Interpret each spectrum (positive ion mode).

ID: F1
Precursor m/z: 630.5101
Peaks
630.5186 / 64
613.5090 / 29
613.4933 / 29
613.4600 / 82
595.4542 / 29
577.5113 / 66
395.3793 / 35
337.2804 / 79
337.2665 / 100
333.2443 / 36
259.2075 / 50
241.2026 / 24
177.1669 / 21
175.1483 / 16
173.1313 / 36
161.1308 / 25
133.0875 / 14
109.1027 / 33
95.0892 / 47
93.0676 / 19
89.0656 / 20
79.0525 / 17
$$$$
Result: Peaks explained: 333.2443 C21H33O3+, 259.2075 C18H27O+, 173.1313 C13H17+. Ion formula probably C39H68NO5+. It comes off at 10.4 min.

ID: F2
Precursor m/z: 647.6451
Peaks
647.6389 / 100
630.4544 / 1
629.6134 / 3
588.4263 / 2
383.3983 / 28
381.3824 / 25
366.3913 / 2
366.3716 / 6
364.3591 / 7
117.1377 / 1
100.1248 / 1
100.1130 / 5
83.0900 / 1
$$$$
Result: Ranked ion formulas (unconfirmed): C42H83N2O2+, score 0.60. The first would be C42H82N2O2 as [M+H]+. Under C42H83N2O2+: fragments: 383.3983 C24H51N2O+, 381.3824 C24H49N2O+, 366.3716 C24H48NO+, 364.3591 C24H46NO+. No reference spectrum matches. It comes off at 10.5 min.

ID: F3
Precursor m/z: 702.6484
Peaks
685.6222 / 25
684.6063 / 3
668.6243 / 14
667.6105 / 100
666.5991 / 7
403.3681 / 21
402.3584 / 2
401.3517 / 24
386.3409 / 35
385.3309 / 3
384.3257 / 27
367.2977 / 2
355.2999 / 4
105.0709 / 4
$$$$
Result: Losses from the precursor: NH3 to 685.6222, H2O + NH3 to 667.6105. Ion formula probably C44H84N3O3+. This ion alone may not settle the call. It comes off at 10.4 min.

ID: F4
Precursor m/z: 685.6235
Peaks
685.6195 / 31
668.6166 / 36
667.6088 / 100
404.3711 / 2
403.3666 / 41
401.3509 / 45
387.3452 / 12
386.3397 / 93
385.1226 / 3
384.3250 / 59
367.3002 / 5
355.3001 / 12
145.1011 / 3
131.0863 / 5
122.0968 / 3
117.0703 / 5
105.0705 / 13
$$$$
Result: Peaks explained: 667.6088 C44H79N2O2+, 386.3397 C26H44NO+. Ion formula probably C44H81N2O3+. It comes off at 10.5 min.
Possible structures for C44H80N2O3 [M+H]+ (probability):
  CCCCCCCCCCCCCCCCCC(=O)NCc1cccc(CNC(=O)CCCCCCCCCCC(O)CCCCCC)c1 (0.26)
  other (0.74)

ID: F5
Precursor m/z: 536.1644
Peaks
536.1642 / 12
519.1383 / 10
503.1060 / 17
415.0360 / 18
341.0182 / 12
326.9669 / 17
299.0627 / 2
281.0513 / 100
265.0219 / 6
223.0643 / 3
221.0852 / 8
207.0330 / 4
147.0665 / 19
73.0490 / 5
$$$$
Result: Reads as siloxane background ion. It comes off at 10.5 min.

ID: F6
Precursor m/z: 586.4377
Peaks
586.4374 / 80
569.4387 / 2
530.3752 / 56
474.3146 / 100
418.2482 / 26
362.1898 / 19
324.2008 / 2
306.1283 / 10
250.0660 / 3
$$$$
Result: Losses from the precursor: C4H8 to 530.3752. Main product ions: 530.3752 C32H53NO3P+, 474.3146 C28H45NO3P+, 418.2482 C24H37NO3P+, 362.1898 C20H29NO3P+. Likely formula C36H60NO3P ([M+H]+, ion C36H61NO3P+). Likely class: Benzene and substituted derivatives. It comes off at 10.5 min.
Possible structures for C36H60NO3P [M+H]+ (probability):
  CCCCN(CCCC)P(=O)(Oc1ccc(C(C)(C)C)cc1C(C)(C)C)Oc1ccc(C(C)(C)C)cc1C(C)(C)C (in silico) (0.11)
  CC(C)(C)c1cc(C(C)(C)C)c(OP(N)(=O)Oc2c(C(C)(C)C)cc(C(C)(C)C)cc2C(C)(C)C)c(C(C)(C)C)c1 (in silico) (0.03)
  other (0.86)

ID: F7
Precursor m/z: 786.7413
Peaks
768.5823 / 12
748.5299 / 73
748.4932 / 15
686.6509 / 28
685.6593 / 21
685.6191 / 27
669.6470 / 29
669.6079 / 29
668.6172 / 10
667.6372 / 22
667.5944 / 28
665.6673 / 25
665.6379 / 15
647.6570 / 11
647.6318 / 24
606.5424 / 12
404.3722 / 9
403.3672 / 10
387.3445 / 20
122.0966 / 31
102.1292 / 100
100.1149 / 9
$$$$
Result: Small ions: 122.0966 C8H12N+, 102.1292 C6H16N+. No confident formula. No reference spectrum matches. It comes off at 10.5 min.

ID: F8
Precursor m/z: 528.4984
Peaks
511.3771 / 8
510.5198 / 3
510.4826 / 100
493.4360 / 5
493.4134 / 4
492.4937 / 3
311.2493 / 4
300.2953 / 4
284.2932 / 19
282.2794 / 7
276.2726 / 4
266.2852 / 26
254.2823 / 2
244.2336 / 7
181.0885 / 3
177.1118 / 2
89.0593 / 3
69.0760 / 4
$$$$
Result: Composition C32H66NO4+; not identified further. A better scan would help confirm this. It comes off at 10.5 min.

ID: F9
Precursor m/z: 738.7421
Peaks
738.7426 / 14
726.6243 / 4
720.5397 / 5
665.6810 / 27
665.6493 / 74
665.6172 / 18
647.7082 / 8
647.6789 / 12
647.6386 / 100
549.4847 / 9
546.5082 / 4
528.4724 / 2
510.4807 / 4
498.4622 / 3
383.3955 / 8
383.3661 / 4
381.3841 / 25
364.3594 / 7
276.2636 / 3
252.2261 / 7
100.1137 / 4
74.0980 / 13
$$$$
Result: Losses from the precursor: C3H9NO2 to 647.6789. Small ions: 74.0980 C4H12N+. No confident formula. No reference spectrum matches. It comes off at 10.5 min.

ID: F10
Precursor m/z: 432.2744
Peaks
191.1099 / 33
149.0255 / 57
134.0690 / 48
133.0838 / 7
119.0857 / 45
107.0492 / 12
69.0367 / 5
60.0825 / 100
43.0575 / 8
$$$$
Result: Composition C25H38NO5+; not identified further. This ion alone may not settle the call. Much of the strong signal is not assigned to this ion. It comes off at 10.5 min.

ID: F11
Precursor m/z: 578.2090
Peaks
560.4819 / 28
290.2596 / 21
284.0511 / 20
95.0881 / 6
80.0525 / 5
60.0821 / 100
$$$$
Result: Small ions: 60.0821 C3H10N+. Ranked ion formulas (unconfirmed): C24H36NO15+, score 0.15. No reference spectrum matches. It comes off at 10.5 min.

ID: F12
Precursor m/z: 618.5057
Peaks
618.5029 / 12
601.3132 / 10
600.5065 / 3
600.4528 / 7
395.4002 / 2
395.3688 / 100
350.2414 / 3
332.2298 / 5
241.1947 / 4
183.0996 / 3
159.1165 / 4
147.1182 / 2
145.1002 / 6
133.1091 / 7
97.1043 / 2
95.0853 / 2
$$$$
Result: Ion formula probably C38H68NO5+. A better scan would help confirm this. It comes off at 10.4 min.

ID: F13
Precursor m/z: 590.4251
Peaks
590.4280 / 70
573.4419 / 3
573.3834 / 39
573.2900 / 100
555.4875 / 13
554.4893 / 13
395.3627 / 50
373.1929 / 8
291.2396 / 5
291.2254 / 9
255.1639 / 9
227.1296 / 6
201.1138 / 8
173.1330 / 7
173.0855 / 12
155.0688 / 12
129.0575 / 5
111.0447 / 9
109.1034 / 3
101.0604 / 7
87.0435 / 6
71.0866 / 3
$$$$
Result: Small ions: 173.1330 C13H17+, 87.0435 C4H7O2+. No confident formula. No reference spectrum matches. It comes off at 10.4 min.

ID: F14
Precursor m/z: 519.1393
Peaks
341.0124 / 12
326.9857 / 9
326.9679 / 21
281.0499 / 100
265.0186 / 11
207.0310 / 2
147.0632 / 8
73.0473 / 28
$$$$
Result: Reads as siloxane background ion. It comes off at 10.5 min.

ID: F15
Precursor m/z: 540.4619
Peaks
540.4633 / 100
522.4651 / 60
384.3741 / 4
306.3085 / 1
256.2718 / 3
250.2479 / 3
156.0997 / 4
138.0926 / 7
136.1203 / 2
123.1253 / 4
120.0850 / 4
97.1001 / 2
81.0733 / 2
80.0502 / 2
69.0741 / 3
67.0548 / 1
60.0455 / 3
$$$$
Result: Ion formula probably C32H62NO5+. A better scan would help confirm this. It comes off at 10.4 min.

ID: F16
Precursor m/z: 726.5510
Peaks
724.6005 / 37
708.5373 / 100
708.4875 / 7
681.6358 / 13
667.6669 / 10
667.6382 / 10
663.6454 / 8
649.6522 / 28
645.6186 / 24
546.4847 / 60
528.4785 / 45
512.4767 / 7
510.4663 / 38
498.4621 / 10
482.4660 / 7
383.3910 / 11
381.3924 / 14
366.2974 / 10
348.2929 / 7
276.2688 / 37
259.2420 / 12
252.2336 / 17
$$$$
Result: Losses from the precursor: H2O to 708.5373, C6H12O6 to 546.4847. Assigned ions: 708.5373 C41H74NO8+, 528.4785 C35H62NO2+, 276.2688 C19H34N+. Likely formula C41H75NO9 ([M+H]+, ion C41H76NO9+). It comes off at 10.5 min.

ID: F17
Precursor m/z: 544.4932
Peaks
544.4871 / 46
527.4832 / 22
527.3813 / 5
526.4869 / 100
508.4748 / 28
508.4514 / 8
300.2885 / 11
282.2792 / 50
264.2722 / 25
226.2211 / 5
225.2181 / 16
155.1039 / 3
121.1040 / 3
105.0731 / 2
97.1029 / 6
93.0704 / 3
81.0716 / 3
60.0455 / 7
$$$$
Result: Losses from the precursor: H2O to 526.4869, 2 H2O to 508.4748. Fragments: 526.4869 C32H64NO4+, 508.4748 C32H62NO3+, 300.2885 C18H38NO2+, 282.2792 C18H36NO+, 60.0455 C2H6NO+. A weak lead: Cer 32:0;O4, C32H65NO5, [M+H]+. It comes off at 10.4 min.

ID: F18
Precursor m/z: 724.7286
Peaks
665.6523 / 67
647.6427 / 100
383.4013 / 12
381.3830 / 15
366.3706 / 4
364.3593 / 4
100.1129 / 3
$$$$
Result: Losses from the precursor: C3H9N to 665.6523. Ranked ion formulas (unconfirmed): C50H94NO+, score 0.08. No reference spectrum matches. It comes off at 10.5 min.

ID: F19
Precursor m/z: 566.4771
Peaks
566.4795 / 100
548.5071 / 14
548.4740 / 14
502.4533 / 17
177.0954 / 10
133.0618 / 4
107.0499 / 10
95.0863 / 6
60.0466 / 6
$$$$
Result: Composition C32H65NNaO5+; not identified further. This ion alone may not settle the call. It comes off at 10.4 min.

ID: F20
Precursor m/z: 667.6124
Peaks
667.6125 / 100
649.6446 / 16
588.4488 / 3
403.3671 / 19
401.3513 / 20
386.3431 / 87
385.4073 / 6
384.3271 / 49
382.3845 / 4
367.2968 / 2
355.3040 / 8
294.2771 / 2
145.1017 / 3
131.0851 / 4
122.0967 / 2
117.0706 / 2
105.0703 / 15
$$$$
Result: Assigned ions: 403.3671 C26H47N2O+, 401.3513 C26H45N2O+, 386.3431 C26H44NO+, 385.4073 C25H53O2+, 384.3271 C26H42NO+, 105.0703 C8H9+. Likely formula C44H78N2O2 ([M+H]+, ion C44H79N2O2+). It comes off at 10.4 min.
Possible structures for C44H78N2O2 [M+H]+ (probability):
  CCCCCCCCC=CCCCCCCCC(=O)NCc1cccc(CNC(=O)CCCCCCCCCCCCCCCCC)c1 (in silico) (0.11)
  CCCCCCCCC=CCCCCCCCC(=O)NCc1ccc(CNC(=O)CCCCCCCCCCCCCCCCC)cc1 (in silico) (0.06)
  other (0.83)

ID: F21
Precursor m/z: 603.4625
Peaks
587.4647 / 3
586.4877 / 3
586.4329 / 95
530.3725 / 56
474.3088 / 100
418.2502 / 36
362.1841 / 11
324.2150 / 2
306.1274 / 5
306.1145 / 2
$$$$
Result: Ion formula probably C36H64N2O3P+. This ion alone may not settle the call. It comes off at 10.5 min.

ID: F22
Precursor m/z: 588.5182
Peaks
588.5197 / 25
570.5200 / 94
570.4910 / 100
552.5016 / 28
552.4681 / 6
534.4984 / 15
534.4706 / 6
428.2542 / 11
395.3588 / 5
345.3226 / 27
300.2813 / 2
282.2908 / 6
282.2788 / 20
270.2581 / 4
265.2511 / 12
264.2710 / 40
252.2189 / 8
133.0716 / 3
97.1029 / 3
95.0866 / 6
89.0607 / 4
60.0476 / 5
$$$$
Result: Losses from the precursor: 2 H2O to 552.5016. Ion formula probably C34H70NO6+. It comes off at 10.5 min.

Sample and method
Source given for the study: unidentified soil organisms
MS platform: TripleTOF 5600
Study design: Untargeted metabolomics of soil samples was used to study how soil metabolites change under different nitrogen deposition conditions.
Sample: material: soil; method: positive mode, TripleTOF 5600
Data set: Nitrogen deposition soil samples
